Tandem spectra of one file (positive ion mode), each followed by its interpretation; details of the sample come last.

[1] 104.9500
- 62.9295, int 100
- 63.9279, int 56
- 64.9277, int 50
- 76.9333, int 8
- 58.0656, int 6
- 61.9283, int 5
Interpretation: Likely inorganic or metal-containing ion. RT = 6.0 min

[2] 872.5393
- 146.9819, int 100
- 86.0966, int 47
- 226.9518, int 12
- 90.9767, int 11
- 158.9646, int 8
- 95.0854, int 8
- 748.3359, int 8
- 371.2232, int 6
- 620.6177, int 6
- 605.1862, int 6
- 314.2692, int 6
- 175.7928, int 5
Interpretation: No formula scored well. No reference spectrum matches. RT = 13.8 min

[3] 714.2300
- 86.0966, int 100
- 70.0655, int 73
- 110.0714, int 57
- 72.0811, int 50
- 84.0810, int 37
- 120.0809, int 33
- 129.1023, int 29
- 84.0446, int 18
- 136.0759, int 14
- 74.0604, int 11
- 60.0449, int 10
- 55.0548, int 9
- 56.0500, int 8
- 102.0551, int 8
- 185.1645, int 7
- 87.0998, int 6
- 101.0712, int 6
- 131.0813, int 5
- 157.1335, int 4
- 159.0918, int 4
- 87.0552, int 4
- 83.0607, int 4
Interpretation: No formula scored well. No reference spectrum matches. RT = 10.1 min

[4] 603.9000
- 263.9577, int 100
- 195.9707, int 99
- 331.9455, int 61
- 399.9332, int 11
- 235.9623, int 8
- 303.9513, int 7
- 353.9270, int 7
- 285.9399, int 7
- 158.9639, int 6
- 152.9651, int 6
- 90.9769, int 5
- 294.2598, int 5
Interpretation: Likely inorganic or metal-containing ion. RT = 13.8 min

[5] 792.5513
- 184.0737, int 100 <C5H15NO4P+>
- 57.0704, int 26 <C4H9+>
- 67.0545, int 15 <C5H7+>
- 81.0700, int 15 <C6H9+>
- 95.0853, int 12 <C7H11+>
- 71.0858, int 12 <C5H11+>
- 97.1011, int 11 <C7H13+>
- 93.0700, int 10 <C7H9+>
- 131.0858, int 10 <C10H11+>
- 651.5356, int 9 <C43H71O4+>
- 91.0544, int 9 <C7H7+>
- 86.0967, int 9 <C5H12N+>
- 85.1012, int 8 <C6H13+>
- 637.5986, int 8
- 99.0061, int 8
- 79.0547, int 8 <C6H7+>
- 551.5258, int 8
- 536.3296, int 7
- 232.1494, int 7
- 315.2681, int 7 <C22H35O+>
- 222.0031, int 7
- 292.3603, int 6
Interpretation: Best ion formula, uncertain: C45H79NO8P+. Likely class: Glycerophospholipids. RT = 10.5 min

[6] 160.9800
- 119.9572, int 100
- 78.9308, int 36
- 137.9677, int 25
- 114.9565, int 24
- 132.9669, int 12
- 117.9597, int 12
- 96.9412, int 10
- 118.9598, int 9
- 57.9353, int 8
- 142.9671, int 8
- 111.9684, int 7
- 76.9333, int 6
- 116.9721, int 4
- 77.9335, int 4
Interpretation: Likely inorganic or metal-containing ion. RT = 13.9 min

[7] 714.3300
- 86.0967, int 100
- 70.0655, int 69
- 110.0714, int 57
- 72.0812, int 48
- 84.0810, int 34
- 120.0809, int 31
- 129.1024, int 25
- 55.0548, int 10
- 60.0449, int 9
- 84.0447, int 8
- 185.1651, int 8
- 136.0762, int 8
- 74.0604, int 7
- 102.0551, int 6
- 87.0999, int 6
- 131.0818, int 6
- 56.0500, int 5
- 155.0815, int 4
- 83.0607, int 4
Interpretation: No formula scored well. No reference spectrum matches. RT = 10.1 min

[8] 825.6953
- 95.0856, int 100 <C7H11+>
- 81.0702, int 87 <C6H9+>
- 57.0704, int 73 <C4H9+>
- 69.0703, int 73 <C5H9+>
- 83.0858, int 64 <C6H11+>
- 825.6941, int 62 <C51H94NaO6+ precursor>
- 67.0547, int 60 <C5H7+>
- 71.0859, int 56 <C5H11+>
- 109.1014, int 49 <C8H13+>
- 121.1014, int 44 <C9H13+>
- 97.1011, int 40 <C7H13+>
- 85.1013, int 35 <C6H13+>
- 55.0548, int 31 <C4H7+>
- 135.1163, int 27 <C10H15+>
- 93.0701, int 27 <C7H9+>
- 123.1168, int 27 <C9H15+>
- 571.4691, int 23
- 111.1170, int 20 <C8H15+>
- 569.4540, int 18 <C35H62NaO4+>
- 549.4901, int 17 <C35H65O4+>
- 547.4705, int 16
- 107.0856, int 9 <C8H11+>
- 79.0545, int 8 <C6H7+>
- 543.4393, int 7
- 137.1327, int 6 <C10H17+>
- 237.2209, int 6 <C16H29O+>
- 163.1479, int 6 <C12H19+>
- 597.4825, int 6 <C37H66NaO4+>
Interpretation: Best ion formula, uncertain: C51H94NaO6+. RT = 13.2 min

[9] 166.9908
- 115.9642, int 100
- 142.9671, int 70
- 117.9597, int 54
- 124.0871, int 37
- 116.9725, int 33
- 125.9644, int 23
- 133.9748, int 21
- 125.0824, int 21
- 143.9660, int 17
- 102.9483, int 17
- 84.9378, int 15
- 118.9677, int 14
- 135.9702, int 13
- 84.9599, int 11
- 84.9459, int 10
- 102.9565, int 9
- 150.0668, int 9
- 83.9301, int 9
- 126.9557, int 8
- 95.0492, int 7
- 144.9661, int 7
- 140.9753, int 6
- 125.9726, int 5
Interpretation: Likely inorganic or metal-containing ion. RT = 10.5 min

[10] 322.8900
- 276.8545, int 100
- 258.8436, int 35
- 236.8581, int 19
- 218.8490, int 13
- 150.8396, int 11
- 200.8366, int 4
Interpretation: Likely inorganic or metal-containing ion. RT = 6.0 min

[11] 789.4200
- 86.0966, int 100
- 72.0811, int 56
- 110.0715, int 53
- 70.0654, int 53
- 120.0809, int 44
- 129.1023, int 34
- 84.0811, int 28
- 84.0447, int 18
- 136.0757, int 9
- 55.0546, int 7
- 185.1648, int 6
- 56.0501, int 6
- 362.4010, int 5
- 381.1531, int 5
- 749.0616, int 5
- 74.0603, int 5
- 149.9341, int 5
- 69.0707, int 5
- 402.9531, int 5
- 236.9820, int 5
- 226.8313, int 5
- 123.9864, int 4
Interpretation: No formula scored well. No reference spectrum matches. RT = 14.1 min

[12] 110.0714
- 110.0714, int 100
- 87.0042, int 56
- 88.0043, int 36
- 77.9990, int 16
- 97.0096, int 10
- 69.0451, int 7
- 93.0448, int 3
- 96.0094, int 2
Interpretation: The ion is C5H8N3+. A better scan would help confirm this. Some main peaks are unassigned, so the spectrum may be mixed. RT = 5.9 min

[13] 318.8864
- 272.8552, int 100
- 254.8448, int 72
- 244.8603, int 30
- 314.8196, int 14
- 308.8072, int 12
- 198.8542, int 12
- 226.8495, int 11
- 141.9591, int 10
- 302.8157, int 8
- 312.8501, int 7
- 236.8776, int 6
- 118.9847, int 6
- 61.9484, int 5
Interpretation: Likely inorganic or metal-containing ion. RT = 14.2 min

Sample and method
MS platform: Q Exactive
Run type: blank
Title: ABX 3D Mouse Plates 22-28
Tags: 3DMouse
